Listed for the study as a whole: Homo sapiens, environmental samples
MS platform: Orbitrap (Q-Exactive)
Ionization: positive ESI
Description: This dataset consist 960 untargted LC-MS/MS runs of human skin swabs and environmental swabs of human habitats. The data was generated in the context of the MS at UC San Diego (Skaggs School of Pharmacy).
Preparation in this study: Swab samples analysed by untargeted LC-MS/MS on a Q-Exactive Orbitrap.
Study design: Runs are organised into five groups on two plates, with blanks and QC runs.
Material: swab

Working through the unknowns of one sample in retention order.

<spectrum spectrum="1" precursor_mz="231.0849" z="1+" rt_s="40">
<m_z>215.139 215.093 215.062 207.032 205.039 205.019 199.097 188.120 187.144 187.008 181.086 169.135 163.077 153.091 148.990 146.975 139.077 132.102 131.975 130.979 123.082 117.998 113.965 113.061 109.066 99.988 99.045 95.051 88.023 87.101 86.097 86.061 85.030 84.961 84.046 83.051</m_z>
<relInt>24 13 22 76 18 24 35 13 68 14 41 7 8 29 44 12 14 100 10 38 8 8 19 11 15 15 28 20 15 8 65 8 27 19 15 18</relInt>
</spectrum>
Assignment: Small ions: 99.045 C5H7O2+.

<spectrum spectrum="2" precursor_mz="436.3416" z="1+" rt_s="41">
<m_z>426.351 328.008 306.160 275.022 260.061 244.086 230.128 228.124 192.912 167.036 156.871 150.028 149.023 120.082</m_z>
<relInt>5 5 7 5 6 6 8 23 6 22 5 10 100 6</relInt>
<ion>"" "" "" "" "" "" "" "C11H18NO4+" "" "" "" "" "C8H5O3+" ""</ion>
</spectrum>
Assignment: Ion formula C26H46NO4+; adduct and structure open. Class: Benzene and substituted derivatives. This scan alone may not settle the call.

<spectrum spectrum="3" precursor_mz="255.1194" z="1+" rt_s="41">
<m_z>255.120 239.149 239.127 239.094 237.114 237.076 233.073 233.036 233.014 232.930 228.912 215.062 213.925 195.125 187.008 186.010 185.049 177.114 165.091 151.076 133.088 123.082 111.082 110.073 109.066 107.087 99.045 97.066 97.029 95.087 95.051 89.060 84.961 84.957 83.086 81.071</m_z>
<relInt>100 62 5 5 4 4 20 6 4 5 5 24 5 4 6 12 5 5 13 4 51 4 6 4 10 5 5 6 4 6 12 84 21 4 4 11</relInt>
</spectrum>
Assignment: Small ions: 89.060 C4H9O2+.

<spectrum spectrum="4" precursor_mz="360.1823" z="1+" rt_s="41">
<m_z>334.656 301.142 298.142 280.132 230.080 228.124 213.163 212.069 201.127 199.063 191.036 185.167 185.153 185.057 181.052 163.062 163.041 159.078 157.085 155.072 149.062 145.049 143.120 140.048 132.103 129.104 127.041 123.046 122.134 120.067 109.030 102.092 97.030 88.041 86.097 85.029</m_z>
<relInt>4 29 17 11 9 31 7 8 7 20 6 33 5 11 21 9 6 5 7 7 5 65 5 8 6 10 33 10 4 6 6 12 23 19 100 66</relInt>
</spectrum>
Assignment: Small ions: 86.097 C5H12N+, 85.029 C4H5O2+.

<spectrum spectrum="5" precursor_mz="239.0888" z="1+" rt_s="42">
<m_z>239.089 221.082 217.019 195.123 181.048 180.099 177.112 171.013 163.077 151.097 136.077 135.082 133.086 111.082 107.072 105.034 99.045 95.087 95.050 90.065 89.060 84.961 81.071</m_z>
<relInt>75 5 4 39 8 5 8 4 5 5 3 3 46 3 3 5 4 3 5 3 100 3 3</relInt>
<ion>"C10H16NaO5+ precursor" "" "" "" "C7H10NaO4+ loss of C3H6O" "" "" "" "" "C6H15O4+ loss of C4HNaO" "" "" "C6H13O3+ loss of C4H3NaO2" "" "" "C7H5O+ loss of C3H11NaO4" "" "" "C6H7O+ loss of C4H9NaO4" "" "C4H9O2+ loss of C6H7NaO3" "" ""</ion>
</spectrum>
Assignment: C10H16NaO5+; most likely C10H16O5 as [M+Na]+. No structure assigned. This scan alone may not settle the call.

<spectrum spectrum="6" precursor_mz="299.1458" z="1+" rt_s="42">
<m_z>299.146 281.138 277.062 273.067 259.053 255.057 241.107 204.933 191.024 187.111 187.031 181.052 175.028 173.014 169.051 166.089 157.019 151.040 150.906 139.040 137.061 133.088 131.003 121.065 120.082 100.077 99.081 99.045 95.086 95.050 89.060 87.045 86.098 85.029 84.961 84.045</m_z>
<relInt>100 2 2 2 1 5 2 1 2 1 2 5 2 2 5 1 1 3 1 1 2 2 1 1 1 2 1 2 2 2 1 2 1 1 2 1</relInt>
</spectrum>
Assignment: Small ions: 121.065 C8H9O+, 99.045 C5H7O2+, 95.086 C7H11+, 89.060 C4H9O2+, 85.029 C4H5O2+.

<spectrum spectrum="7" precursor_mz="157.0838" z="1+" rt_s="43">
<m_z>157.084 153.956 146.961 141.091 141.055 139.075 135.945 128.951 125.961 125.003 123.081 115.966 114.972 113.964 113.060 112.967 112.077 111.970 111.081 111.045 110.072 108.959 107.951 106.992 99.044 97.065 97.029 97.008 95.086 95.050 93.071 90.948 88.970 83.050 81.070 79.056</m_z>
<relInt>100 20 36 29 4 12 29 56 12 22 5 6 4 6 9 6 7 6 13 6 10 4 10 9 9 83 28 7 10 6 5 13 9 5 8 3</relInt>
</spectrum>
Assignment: Best ion formula, uncertain: C6H14NaO3+. This spectrum alone may not be enough to confirm it. Much of the strong signal is not assigned to this ion.

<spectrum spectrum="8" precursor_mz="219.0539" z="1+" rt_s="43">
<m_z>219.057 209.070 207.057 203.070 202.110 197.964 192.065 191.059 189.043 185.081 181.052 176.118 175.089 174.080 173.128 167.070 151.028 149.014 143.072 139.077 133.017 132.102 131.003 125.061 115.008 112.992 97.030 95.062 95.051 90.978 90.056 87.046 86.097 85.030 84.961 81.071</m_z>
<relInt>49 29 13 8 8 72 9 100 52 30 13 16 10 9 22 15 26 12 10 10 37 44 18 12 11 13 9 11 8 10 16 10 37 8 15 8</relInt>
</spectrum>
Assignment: Reads as iron adduct ion (FeC5H15N4O2+). This scan alone may not settle the call.
